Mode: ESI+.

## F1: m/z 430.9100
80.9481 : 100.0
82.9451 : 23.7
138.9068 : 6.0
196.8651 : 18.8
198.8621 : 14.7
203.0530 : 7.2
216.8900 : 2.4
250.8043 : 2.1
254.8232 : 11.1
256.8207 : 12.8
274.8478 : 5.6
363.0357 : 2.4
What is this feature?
Likely inorganic or metal-containing ion. Observed at 0.6 min.

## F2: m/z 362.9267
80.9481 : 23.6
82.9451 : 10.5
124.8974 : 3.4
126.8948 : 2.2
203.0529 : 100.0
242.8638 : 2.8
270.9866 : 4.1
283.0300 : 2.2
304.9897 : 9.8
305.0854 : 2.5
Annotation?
Likely inorganic or metal-containing ion. This scan alone may not settle the call. Observed at 0.6 min.

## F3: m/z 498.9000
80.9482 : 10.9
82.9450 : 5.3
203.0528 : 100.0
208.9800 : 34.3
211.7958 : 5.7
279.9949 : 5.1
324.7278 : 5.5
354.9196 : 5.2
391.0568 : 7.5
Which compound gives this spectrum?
Likely inorganic or metal-containing ion. This scan alone may not settle the call. Observed at 0.6 min.

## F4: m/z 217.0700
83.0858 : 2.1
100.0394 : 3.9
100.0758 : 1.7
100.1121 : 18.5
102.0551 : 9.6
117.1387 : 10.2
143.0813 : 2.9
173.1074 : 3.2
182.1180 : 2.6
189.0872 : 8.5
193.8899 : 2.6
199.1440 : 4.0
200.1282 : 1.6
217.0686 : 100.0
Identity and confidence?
Small ions: 143.0813 C6H11N2O2+, 100.0394 C4H6NO2+, 83.0858 C6H11+. Observed at 0.6 min.

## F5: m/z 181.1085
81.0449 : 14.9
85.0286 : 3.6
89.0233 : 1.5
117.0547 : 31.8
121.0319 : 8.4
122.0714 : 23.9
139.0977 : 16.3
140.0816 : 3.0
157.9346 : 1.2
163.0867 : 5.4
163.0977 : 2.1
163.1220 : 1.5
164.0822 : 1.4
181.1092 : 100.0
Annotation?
Ion C8H13N4O+, likely [M+H]+ of C8H12N4O; structure open. Observed at 0.7 min.
Assigned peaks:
81.0449: C4H5N2+
122.0714: C6H8N3+ loss of C2H5NO
139.0977: C6H11N4+ loss of C2H2O
140.0816: C6H10N3O+ loss of C2H3N
163.0977: C8H11N4+ loss of H2O
164.0822: C8H10N3O+ loss of NH3
181.1092: C8H13N4O+ (precursor)
Ranked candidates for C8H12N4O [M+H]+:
CC(=O)Nc1nc(CN)ncc1C (in silico) (4%)
CC(=O)Nc1nc(C)ncc1CN (in silico) (3%)
CC(=O)Nc1nc(C)c(C)c(N)n1 (in silico) (3%)
CC(=O)NCc1ncc(C)c(N)n1 (in silico) (3%)
not listed (87%)

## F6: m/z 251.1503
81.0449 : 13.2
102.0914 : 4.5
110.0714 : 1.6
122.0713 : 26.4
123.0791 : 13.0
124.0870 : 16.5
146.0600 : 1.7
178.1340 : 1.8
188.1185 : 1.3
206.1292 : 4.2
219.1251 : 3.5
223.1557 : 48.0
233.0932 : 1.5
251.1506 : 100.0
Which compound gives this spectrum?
Ion C12H19N4O2+, likely [M+H]+ of C12H18N4O2; structure open. Likely class: Diazines. Observed at 0.7 min.
Assigned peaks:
81.0449: C4H5N2+
102.0914: C5H12NO+
122.0713: C6H8N3+
123.0791: C6H9N3+•
124.0870: C6H10N3+
206.1292: C11H16N3O+ loss of CH3NO
219.1251: C11H15N4O+ loss of CH4O
223.1557: C11H19N4O+ loss of CO
251.1506: C12H19N4O2+ (precursor)
Ranked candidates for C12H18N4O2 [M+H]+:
CC(=CCCO)N(C=O)Cc1cnc(C)nc1N (20%)
CCC(=O)C(C)N(C=O)Cc1cnc(C)nc1N (in silico) (6%)
not listed (74%)

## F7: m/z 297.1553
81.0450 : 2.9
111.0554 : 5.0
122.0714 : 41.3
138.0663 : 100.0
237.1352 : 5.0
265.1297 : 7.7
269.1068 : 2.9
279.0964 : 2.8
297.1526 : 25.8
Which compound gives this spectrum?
Small ions: 138.0663 C6H8N3O+, 122.0714 C6H8N3+, 111.0554 C5H7N2O+. Ranked ion formulas (unconfirmed): C13H21N4O4+ 0.14. Observed at 0.7 min.

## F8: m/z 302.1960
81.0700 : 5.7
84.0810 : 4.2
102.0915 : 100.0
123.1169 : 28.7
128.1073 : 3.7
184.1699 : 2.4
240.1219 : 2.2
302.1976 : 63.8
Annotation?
[M+H]+ of C15H27NO5; a weak lead is CC1(C)CC(OC(=O)CCC(=O)O)CC(C)(C)N1CCO or something close to it. Observed at 0.7 min.
Assigned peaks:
81.0700: C6H9+
84.0810: C5H10N+
102.0915: C5H12NO+
123.1169: C9H15+
302.1976: C15H28NO5+ (precursor)
Ranked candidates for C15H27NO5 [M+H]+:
CC1(C)CC(OC(=O)CCC(=O)O)CC(C)(C)N1CCO (38%)
CC1(C)CC(O)CC(C)(C)N1CCOC(=O)CCC(=O)O (5%)
CCON1C(C)(C)CC(OC(=O)CCC(=O)O)CC1(C)C (4%)
CC(O)N1C(C)(C)CC(OC(=O)CCC(=O)O)CC1(C)C (3%)
not listed (50%)

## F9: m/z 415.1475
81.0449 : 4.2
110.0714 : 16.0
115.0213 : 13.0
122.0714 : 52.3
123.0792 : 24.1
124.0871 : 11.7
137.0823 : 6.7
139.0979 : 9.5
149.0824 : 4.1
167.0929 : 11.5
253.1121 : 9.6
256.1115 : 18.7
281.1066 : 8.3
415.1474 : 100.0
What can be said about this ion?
Small ions: 167.0929 C7H11N4O+, 149.0824 C7H9N4+, 139.0979 C6H11N4+, 137.0823 C6H9N4+, 124.0871 C6H10N3+, 122.0714 C6H8N3+, 110.0714 C5H8N3+, 81.0449 C4H5N2+. Possible markers: 110.0714 (histidine immonium). Ranked ion formulas (unconfirmed): C17H27N4O4S2+ 0.40. Observed at 0.7 min.

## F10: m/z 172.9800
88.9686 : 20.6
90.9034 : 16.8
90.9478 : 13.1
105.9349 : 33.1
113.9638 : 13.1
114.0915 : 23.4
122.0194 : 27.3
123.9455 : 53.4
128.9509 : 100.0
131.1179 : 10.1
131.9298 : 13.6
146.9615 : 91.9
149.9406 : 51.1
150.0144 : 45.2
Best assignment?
Likely inorganic or metal-containing ion. Observed at 0.7 min.

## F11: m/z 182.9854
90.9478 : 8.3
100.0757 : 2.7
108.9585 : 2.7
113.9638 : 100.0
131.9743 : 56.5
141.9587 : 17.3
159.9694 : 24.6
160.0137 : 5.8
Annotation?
Likely inorganic or metal-containing ion. Observed at 0.8 min.

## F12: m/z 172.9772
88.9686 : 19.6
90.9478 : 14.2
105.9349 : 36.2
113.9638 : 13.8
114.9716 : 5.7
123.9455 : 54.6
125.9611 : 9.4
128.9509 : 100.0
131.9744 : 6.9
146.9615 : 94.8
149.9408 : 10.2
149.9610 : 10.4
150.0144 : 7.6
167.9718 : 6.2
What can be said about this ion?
Likely inorganic or metal-containing ion. Observed at 0.8 min.

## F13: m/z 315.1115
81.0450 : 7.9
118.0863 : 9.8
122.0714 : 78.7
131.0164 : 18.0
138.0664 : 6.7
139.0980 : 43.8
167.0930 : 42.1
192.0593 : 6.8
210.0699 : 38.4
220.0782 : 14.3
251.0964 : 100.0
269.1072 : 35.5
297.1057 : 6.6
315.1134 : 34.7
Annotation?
Best ion formula, uncertain: C12H19N4O4S+. Observed at 0.9 min.
Assigned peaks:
81.0450: C4H5N2+
118.0863: C5H12NO2+
122.0714: C6H8N3+
131.0164: C5H7O2S+
138.0664: C6H8N3O+
139.0980: C6H11N4+
167.0930: C7H11N4O+
192.0593: C9H10N3S+
210.0699: C9H12N3OS+
220.0782: C10H12N4S+•
251.0964: C11H15N4OS+ loss of CH2O2 + H2O
269.1072: C11H17N4O2S+ loss of CH2O2
315.1134: C12H19N4O4S+ (precursor)
Ranked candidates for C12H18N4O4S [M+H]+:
CC(=C(CCO)S(=O)O)N(C=O)Cc1cnc(C)nc1N (12%)
not listed (88%)

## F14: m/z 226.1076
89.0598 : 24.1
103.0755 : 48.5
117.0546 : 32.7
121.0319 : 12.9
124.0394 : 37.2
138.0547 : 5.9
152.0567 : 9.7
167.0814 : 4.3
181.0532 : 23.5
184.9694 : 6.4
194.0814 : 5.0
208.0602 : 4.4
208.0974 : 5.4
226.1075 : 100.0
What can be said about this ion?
Best ion formula, uncertain: C11H16NO4+. Observed at 1.0 min.
Assigned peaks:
89.0598: C4H9O2+
103.0755: C5H11O2+
117.0546: C5H9O3+
124.0394: C6H6NO2+
138.0547: C7H8NO2+ loss of C4H8O2
194.0814: C10H12NO3+ loss of CH4O
208.0974: C11H14NO3+ loss of H2O
226.1075: C11H16NO4+ (precursor)

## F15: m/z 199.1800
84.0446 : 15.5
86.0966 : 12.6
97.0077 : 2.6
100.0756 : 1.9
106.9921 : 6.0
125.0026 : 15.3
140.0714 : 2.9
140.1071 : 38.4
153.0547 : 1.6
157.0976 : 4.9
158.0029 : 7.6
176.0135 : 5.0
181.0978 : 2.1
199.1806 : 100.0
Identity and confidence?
Best ion formula, uncertain: C11H23N2O+. The call may need more than this one scan. Observed at 1.0 min.
Assigned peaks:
84.0446: C4H6NO+
86.0966: C5H12N+
100.0756: C5H10NO+ loss of C6H13N
140.1071: C8H14NO+ loss of C3H9N
199.1806: C11H23N2O+ (precursor)

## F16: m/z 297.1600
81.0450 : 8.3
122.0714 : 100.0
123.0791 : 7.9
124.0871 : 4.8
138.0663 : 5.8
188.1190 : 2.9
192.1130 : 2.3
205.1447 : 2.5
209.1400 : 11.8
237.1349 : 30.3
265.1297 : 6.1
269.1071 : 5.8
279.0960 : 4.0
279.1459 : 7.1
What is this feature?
Small ions: 122.0714 C6H8N3+, 81.0450 C4H5N2+. Observed at 1.0 min.

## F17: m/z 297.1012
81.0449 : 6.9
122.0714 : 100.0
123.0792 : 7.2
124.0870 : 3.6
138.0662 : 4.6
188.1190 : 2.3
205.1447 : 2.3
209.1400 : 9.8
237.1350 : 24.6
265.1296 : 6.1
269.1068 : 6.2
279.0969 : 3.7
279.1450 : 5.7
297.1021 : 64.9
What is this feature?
Best ion formula, uncertain: C12H17N4O3S+. This scan alone may not settle the call. Observed at 1.0 min.
Assigned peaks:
81.0449: C4H5N2+
122.0714: C6H8N3+
138.0662: C6H8N3O+
209.1400: C10H17N4O+ loss of C2O2S
237.1350: C11H17N4O2+ loss of COS
265.1296: C12H17N4O3+ loss of S
269.1068: C11H17N4O2S+ loss of CO
297.1021: C12H17N4O3S+ (precursor)

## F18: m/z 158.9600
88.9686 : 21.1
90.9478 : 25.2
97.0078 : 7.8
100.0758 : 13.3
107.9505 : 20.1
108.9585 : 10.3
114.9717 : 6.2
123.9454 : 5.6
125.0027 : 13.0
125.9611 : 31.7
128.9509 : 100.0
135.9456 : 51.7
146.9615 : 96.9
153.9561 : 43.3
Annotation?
Likely inorganic or metal-containing ion. Observed at 1.0 min.

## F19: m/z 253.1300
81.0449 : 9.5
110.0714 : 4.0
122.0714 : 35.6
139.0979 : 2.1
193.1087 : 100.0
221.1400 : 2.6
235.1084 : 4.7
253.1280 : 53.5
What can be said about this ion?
Mass differences fit C2H4O2 to 193.1087. Ranked ion formulas (unconfirmed): C11H17N4O3+ 0.72. Top candidate: [M+H]+ of C11H16N4O3. Assuming C11H17N4O3+: assigned ions: 193.1087 C9H13N4O+, 122.0714 C6H8N3+, 110.0714 C5H8N3+, 81.0449 C4H5N2+. Observed at 1.0 min.

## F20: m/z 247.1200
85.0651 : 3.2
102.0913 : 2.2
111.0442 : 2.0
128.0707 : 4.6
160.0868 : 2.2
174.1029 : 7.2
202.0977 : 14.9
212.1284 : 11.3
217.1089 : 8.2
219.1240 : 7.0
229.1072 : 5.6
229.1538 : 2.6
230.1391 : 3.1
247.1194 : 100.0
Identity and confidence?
Ion C12H15N4O2+, likely [M+H]+ of C12H14N4O2; structure open. Observed at 1.1 min.
Assigned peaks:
85.0651: C5H9O+
111.0442: C6H7O2+
128.0707: C6H10NO2+
160.0868: C9H10N3+ loss of C3H5NO2
174.1029: C10H12N3+ loss of C2H3NO2
202.0977: C11H12N3O+ loss of CH3NO
217.1089: C11H13N4O+ loss of CH2O
219.1240: C11H15N4O+ loss of CO
247.1194: C12H15N4O2+ (precursor)

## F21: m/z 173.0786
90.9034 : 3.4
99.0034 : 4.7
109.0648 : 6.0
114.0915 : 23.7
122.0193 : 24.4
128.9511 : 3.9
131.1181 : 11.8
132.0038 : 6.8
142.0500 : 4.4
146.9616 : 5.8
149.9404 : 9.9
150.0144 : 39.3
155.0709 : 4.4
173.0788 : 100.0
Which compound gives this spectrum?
Best ion formula, uncertain: C6H14NaO4+. This scan alone may not settle the call. Observed at 1.1 min.

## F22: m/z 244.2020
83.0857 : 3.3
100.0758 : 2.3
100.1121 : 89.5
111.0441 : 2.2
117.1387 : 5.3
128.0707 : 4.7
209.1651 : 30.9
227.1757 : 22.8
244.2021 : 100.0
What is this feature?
[M+H]+ of C12H25N3O2; best candidate, uncertain: N'-(6-aminohexyl)hexanediamide, NCCCCCCNC(=O)CCCCC(N)=O. Observed at 1.1 min.
Assigned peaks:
100.1121: C6H14N+
117.1387: C6H17N2+
128.0707: C6H10NO2+
209.1651: C12H21N2O+ loss of H2O + NH3
227.1757: C12H23N2O2+ loss of NH3
244.2021: C12H26N3O2+ (precursor)
Ranked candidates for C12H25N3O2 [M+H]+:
N'-(6-aminohexyl)hexanediamide, NCCCCCCNC(=O)CCCCC(N)=O (52%)
not listed (48%)

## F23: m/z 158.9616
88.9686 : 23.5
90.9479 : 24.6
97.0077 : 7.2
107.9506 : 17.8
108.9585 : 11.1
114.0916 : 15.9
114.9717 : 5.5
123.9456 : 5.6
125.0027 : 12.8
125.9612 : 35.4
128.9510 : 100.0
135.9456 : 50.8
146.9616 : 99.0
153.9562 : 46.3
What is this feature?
Likely inorganic or metal-containing ion. Observed at 1.1 min.

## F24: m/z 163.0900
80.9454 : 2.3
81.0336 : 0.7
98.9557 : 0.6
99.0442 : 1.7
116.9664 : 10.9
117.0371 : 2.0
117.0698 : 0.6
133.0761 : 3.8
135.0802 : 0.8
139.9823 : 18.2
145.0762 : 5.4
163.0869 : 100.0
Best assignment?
Unknown. Observed at 1.2 min.

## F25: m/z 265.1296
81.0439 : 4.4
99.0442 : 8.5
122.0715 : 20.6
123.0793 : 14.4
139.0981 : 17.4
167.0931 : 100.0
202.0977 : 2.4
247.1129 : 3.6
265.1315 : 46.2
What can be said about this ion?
Ion C12H17N4O3+, likely [M+H]+ of C12H16N4O3; structure open. Observed at 1.2 min.
Assigned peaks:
81.0439: C4H5N2+
99.0442: C5H7O2+
122.0715: C6H8N3+
123.0793: C6H9N3+•
139.0981: C6H11N4+
167.0931: C7H11N4O+ loss of C5H6O2
265.1315: C12H17N4O3+ (precursor)

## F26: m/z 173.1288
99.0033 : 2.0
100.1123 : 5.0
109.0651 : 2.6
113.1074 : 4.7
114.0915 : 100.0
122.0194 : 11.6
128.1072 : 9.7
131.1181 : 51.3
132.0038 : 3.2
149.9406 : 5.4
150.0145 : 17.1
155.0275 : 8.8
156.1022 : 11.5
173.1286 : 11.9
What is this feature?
Likely N-(4-acetamidobutyl)acetamide, CC(=O)NCCCCNC(C)=O (C8H16N2O2, [M+H]+). Likely class: Carboxylic acids and derivatives. Observed at 1.2 min.
Assigned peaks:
100.1123: C6H14N+ loss of C2H3NO2
113.1074: C6H13N2+ loss of C2H4O2
114.0915: C6H12NO+ loss of C2H5NO
128.1072: C7H14NO+ loss of CH3NO
131.1181: C6H15N2O+ loss of C2H2O
156.1022: C8H14NO2+ loss of NH3
173.1286: C8H17N2O2+ (precursor)
Ranked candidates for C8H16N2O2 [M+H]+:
N-(4-acetamidobutyl)acetamide, CC(=O)NCCCCNC(C)=O (72%)
not listed (28%)

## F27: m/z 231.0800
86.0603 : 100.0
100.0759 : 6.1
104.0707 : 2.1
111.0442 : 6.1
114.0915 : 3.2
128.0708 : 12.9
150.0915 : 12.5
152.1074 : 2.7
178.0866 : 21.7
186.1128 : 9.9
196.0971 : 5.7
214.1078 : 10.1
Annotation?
Small ions: 150.0915 C9H12NO+, 128.0708 C6H10NO2+, 111.0442 C6H7O2+, 100.0759 C5H10NO+, 86.0603 C4H8NO+. Ranked ion formulas (unconfirmed): C9H15N2O3S+ 0.46. Observed at 1.5 min.

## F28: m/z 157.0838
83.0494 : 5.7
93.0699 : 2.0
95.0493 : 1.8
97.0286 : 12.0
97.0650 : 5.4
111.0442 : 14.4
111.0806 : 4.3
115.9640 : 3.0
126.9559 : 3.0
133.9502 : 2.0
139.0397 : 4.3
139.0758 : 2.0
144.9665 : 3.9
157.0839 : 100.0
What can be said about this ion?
Small ions: 111.0442 C6H7O2+, 97.0286 C5H5O2+, 83.0494 C5H7O+. Observed at 1.5 min.

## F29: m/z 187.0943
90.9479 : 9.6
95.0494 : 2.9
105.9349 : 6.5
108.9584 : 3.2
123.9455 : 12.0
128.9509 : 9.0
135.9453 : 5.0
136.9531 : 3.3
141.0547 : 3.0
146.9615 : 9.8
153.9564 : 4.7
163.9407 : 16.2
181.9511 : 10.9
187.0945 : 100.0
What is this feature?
Small ions: 141.0547 C7H9O3+. Observed at 1.6 min.

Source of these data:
Sample origin: Pseudo-nitzschia subpacifica
MS platform: Q-Exactive
Material: culture dissolved organic matter
Extract: filtered (DOM)
Project: Pseudonitzschia Metabolomes
